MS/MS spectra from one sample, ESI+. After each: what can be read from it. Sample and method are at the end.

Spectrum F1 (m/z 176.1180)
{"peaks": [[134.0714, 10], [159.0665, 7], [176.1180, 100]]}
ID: Ion C10H14N3+, likely [M+H]+ of C10H13N3; structure open. A better scan would help confirm this. Estimated probability 0.83. RT = 10.9 min.
Peak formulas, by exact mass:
134.0714: C7H8N3+ (loss of C3H6)
176.1180: precursor
Structure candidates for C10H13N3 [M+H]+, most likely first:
2-[(E)-3-(diethylamino)prop-2-enylidene]propanedinitrile, CCN(C=CC=C(C#N)C#N)CC 0.04
2-(methylamino)-4,5,6,7-tetrahydro-1H-indole-3-carbonitrile, CNc1[nH]c2c(c1C#N)CCCC2 0.03
2-ethynyl-1-methyl-4-pyrrolidin-1-ylimidazole, C#Cc1nc(N2CCCC2)cn1C 0.03
not listed 0.90

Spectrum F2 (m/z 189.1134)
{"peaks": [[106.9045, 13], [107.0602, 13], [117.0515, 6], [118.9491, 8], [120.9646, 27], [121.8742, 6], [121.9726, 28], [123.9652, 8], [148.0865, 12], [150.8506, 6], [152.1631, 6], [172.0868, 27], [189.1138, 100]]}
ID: The ion is C10H13N4+. RT = 10.9 min

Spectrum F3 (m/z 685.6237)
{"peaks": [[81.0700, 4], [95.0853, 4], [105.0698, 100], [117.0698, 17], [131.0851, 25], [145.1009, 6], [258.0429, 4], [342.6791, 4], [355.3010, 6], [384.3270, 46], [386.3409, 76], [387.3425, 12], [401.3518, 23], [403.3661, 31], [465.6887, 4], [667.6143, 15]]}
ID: Ion C44H81N2O3+, likely [M+H]+ of C44H80N2O3; structure open. Estimated probability 0.83. RT = 10.9 min.
Peak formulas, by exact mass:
81.0700: C6H9+
105.0698: C8H9+
117.0698: C9H9+
131.0851: C10H11+
145.1009: C11H13+
355.3010: C25H39O+
384.3270: C26H42NO+
386.3409: C26H44NO+
401.3518: C26H45N2O+
403.3661: C26H47N2O+
667.6143: C44H79N2O2+ (loss of H2O)
Structure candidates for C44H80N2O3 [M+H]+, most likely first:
CCCCCCCCCCCCCCCCCC(=O)NCc1cccc(CNC(=O)CCCCCCCCCCC(O)CCCCCC)c1 0.30
not listed 0.70

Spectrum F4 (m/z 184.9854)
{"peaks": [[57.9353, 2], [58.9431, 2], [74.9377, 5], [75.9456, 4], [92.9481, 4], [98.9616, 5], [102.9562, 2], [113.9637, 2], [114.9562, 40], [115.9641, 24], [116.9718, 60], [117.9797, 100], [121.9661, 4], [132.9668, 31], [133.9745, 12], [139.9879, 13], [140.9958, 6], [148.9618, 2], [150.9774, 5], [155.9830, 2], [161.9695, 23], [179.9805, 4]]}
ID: Reads as inorganic or metal-containing ion. Estimated probability 0.80. RT = 10.9 min

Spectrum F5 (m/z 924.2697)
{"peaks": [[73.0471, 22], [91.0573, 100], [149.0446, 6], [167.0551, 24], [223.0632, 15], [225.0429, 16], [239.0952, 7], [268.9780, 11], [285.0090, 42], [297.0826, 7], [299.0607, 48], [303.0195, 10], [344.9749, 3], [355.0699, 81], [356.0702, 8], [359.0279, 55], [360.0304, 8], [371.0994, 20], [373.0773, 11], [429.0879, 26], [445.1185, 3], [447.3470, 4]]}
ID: Reads as siloxane background ion. Estimated probability 0.95. RT = 11.0 min

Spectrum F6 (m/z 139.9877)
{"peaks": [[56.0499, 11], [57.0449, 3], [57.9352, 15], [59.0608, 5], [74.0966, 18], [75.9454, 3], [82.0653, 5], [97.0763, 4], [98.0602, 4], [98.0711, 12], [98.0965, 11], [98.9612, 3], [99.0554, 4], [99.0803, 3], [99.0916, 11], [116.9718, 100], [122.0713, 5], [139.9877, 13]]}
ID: Probably not a sample metabolite as such: nickel adduct ion, NiC4H6N2+. Estimated probability 0.60. RT = 11.0 min

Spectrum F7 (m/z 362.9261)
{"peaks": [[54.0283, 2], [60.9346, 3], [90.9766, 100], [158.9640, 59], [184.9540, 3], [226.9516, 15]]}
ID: Probably not a sample metabolite as such: salt cluster ion, C5H5O10Na6+. Estimated probability 0.94. RT = 11.0 min

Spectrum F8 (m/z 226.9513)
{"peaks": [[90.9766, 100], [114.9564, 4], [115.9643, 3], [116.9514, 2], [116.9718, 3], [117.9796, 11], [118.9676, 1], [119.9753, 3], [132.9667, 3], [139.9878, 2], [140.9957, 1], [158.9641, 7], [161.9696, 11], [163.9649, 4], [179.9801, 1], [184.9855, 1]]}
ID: Reads as inorganic or metal-containing ion. Estimated probability 0.80. RT = 11.1 min

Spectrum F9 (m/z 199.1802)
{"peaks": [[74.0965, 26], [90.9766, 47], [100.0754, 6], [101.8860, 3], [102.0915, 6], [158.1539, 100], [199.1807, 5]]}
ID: Ion formula probably C11H23N2O+. Estimated probability 0.89. RT = 11.1 min.
Peak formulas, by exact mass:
74.0965: C4H12N+
100.0754: C5H10NO+ (loss of C6H13N)
102.0915: C5H12NO+ (loss of C6H11N)
158.1539: C9H20NO+ (loss of C2H3N)
199.1807: precursor

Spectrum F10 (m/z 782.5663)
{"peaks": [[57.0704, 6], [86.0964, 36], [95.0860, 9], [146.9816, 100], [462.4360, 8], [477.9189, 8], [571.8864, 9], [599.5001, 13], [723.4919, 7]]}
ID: Probably PC 34:1, C42H82NO8P, as [M+Na]+. Estimated probability 0.89. RT = 11.1 min.
Peak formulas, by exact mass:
57.0704: C4H9+
86.0964: C5H12N+
95.0860: C7H11+
146.9816: C2H5NaO4P+
599.5001: C37H68NaO4+
723.4919: C39H73NaO8P+ (loss of C3H9N)

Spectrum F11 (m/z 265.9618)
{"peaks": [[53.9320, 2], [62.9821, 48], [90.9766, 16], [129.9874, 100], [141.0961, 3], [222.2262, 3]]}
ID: Reads as inorganic or metal-containing ion. Estimated probability 0.80. RT = 11.1 min

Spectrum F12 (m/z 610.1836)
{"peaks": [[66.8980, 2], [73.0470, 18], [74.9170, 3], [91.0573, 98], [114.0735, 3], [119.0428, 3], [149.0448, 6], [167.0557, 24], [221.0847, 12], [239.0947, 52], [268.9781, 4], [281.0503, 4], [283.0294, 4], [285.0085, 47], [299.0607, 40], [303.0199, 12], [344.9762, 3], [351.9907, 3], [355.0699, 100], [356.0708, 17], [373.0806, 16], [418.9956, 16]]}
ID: Reads as siloxane background ion. Estimated probability 0.95. RT = 11.1 min

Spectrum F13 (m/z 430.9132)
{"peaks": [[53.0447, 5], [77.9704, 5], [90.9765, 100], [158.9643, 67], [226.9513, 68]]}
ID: Probably not a sample metabolite as such: salt cluster ion, C6H6O12Na7+. Estimated probability 0.84. RT = 11.1 min

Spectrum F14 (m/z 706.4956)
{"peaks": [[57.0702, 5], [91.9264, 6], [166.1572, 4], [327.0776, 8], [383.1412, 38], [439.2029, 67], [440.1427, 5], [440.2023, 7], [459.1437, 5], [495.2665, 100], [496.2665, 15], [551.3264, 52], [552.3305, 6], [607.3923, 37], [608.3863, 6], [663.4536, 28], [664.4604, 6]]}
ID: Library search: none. Tentative formulas, best first: C44H69NO4P+ 0.12. RT = 11.2 min

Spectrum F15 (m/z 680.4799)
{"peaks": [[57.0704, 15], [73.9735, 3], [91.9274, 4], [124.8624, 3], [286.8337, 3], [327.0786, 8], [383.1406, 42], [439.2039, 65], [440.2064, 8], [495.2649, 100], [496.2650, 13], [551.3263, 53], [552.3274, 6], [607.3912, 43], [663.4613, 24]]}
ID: Likely Tris(2,4-di-tert-butylphenyl)phosphate, CC(C)(C)c1ccc(OP(=O)(Oc2ccc(C(C)(C)C)cc2C(C)(C)C)Oc2ccc(C(C)(C)C)cc2C(C)(C)C)c(C(C)(C)C)c1 (C42H63O4P, [M+NH4]+). Estimated probability 0.85. RT = 11.2 min.
Peak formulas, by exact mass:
57.0704: C4H9+
327.0786: C18H16O4P+
383.1406: C22H24O4P+
439.2039: C26H32O4P+
495.2649: C30H40O4P+
551.3263: C34H48O4P+
607.3912: C38H56O4P+ (loss of C4H11N)
Structure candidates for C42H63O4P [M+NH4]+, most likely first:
Tris(2,4-di-tert-butylphenyl)phosphate, CC(C)(C)c1ccc(OP(=O)(Oc2ccc(C(C)(C)C)cc2C(C)(C)C)Oc2ccc(C(C)(C)C)cc2C(C)(C)C)c(C(C)(C)C)c1 0.85
not listed 0.15

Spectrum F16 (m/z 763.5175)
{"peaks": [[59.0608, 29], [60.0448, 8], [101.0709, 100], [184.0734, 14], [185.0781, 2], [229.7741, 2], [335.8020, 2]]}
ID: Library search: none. No formula scored well. RT = 11.2 min

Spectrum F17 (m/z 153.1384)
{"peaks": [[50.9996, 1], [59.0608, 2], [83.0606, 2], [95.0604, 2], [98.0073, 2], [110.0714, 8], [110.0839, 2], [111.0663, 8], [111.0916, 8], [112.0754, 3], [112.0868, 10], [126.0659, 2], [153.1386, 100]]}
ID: Ion formula probably C9H17N2+. A better scan would help confirm this. RT = 11.2 min

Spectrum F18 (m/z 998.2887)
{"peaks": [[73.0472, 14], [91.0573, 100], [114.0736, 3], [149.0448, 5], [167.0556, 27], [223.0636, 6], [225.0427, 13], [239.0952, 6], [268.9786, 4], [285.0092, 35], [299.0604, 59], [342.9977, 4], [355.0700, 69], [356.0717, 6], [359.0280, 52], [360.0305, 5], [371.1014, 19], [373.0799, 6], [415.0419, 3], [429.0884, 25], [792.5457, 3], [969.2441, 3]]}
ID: Reads as siloxane background ion. Estimated probability 0.95. RT = 11.3 min

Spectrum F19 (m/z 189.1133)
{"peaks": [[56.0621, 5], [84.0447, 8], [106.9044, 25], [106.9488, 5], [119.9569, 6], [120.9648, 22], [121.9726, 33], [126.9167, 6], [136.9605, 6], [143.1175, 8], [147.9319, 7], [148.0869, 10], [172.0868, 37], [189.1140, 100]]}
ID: Ion C10H13N4+, likely [M+H]+ of C10H12N4; structure open. RT = 11.4 min

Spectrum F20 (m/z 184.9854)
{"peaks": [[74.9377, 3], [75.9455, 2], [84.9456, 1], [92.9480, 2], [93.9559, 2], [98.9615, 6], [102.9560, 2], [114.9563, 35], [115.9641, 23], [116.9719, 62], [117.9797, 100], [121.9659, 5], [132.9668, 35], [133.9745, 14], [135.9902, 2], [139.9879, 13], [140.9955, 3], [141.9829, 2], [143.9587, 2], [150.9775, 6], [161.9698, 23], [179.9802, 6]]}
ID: Reads as inorganic or metal-containing ion. Estimated probability 0.80. RT = 11.4 min

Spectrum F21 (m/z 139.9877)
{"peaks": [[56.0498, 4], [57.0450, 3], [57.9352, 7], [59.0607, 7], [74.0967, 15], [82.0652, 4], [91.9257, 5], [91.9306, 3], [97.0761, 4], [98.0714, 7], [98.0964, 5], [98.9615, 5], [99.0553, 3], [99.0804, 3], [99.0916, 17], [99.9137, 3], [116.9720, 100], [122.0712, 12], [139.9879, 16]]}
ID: Probably not a sample metabolite as such: nickel adduct ion, NiC4H6N2+. Estimated probability 0.60. RT = 11.5 min

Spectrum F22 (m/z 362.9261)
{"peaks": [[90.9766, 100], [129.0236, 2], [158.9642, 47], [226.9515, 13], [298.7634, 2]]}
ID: Probably not a sample metabolite as such: salt cluster ion, C5H5O10Na6+. Estimated probability 0.94. RT = 11.5 min

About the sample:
Mass spectrometer: Q Exactive
Study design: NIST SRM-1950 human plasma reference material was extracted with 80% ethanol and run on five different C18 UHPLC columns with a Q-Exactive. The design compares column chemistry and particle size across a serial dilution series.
Run type: blank
Method: Kinetex 1.3 um C18
Project: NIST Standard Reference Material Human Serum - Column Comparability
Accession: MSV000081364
